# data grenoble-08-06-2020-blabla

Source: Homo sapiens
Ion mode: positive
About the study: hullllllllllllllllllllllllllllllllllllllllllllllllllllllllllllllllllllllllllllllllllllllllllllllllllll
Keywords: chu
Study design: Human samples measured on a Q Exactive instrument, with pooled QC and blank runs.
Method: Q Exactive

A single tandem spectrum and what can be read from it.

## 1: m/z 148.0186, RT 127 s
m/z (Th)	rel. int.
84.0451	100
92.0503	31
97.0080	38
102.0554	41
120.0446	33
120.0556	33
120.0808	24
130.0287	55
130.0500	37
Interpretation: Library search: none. No formula scored well. Fragments with one fitting formula: 84.0451 C4H6NO+. Often a marker: 84.0451 (glutamate or glutamine fragment); isomers are possible.
